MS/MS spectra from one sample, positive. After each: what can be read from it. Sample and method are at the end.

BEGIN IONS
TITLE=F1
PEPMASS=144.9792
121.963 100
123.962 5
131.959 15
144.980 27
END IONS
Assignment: Reads as inorganic or metal-containing ion. A better scan would help confirm this. RT = 7.4 min

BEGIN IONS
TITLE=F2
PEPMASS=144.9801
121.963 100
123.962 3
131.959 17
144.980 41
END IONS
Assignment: Reads as inorganic or metal-containing ion. A better scan would help confirm this. RT = 7.4 min

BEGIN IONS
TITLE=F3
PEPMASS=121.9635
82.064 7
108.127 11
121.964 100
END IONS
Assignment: Reads as inorganic or metal-containing ion. A better scan would help confirm this. RT = 7.4 min

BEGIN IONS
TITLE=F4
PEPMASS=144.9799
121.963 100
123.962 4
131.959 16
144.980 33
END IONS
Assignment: Reads as inorganic or metal-containing ion. A better scan would help confirm this. RT = 7.4 min

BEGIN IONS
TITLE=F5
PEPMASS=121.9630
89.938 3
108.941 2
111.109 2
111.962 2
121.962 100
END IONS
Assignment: Reads as inorganic or metal-containing ion. A better scan would help confirm this. RT = 7.5 min

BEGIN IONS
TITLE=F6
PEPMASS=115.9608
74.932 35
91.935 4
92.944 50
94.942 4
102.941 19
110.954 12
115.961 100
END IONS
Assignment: Reads as inorganic or metal-containing ion. A better scan would help confirm this. RT = 7.5 min

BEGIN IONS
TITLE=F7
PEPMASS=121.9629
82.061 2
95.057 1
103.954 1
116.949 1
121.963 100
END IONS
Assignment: Reads as inorganic or metal-containing ion. A better scan would help confirm this. RT = 7.5 min

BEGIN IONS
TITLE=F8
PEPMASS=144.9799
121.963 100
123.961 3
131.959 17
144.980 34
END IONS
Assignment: Reads as inorganic or metal-containing ion. A better scan would help confirm this. RT = 7.5 min

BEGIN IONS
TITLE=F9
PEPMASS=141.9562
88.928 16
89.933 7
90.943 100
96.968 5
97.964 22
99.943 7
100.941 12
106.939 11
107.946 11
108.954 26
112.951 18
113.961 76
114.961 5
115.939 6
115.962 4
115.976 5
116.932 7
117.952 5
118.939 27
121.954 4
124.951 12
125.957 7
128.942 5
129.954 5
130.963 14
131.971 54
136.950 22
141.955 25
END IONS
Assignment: Reads as inorganic or metal-containing ion. RT = 7.5 min

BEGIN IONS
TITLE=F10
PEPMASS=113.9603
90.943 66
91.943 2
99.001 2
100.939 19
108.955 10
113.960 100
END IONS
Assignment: Reads as inorganic or metal-containing ion. RT = 7.5 min

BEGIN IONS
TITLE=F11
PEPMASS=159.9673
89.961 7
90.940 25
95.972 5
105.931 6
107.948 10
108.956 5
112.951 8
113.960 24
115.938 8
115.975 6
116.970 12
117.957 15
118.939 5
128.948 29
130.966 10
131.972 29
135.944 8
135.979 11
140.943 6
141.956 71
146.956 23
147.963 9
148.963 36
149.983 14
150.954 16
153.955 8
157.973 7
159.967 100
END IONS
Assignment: Reads as inorganic or metal-containing ion. A better scan would help confirm this. RT = 7.5 min

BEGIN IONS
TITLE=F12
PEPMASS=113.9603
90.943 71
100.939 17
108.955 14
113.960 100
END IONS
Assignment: Reads as inorganic or metal-containing ion. RT = 7.5 min

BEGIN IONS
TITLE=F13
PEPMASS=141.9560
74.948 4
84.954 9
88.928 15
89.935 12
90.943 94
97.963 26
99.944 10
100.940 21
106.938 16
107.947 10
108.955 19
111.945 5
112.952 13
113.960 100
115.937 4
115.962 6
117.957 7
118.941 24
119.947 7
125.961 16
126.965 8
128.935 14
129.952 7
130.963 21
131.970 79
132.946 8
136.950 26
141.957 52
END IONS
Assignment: Reads as inorganic or metal-containing ion. RT = 7.5 min

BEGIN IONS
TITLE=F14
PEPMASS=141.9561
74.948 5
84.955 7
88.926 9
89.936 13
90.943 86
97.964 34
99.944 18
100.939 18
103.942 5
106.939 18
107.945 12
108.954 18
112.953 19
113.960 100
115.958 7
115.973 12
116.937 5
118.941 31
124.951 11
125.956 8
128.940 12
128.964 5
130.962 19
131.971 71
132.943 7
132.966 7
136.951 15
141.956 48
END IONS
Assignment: Reads as inorganic or metal-containing ion. RT = 7.5 min

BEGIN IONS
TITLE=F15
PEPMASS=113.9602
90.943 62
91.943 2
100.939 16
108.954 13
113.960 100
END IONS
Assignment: Reads as inorganic or metal-containing ion. RT = 7.6 min

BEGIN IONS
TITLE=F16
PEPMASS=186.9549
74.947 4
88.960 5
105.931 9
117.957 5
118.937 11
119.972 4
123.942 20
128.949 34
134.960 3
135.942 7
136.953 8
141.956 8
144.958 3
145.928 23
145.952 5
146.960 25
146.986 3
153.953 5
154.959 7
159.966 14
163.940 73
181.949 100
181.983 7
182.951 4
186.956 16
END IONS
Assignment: Reads as inorganic or metal-containing ion. RT = 7.6 min

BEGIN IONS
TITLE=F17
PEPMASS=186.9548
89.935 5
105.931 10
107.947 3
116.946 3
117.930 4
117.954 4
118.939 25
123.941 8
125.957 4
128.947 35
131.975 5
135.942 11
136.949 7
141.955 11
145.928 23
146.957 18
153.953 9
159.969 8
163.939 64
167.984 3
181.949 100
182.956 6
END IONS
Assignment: Reads as inorganic or metal-containing ion. RT = 7.6 min

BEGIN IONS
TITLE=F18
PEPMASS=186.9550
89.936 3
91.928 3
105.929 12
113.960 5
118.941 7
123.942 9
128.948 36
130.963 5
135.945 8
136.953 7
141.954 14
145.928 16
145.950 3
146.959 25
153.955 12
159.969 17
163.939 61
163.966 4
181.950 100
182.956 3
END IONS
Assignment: Reads as inorganic or metal-containing ion. RT = 7.6 min

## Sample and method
Source: Homo sapiens
Acquired on: maXis
Material: skin
Clinical group: healthy
Project: DrugMetabolism
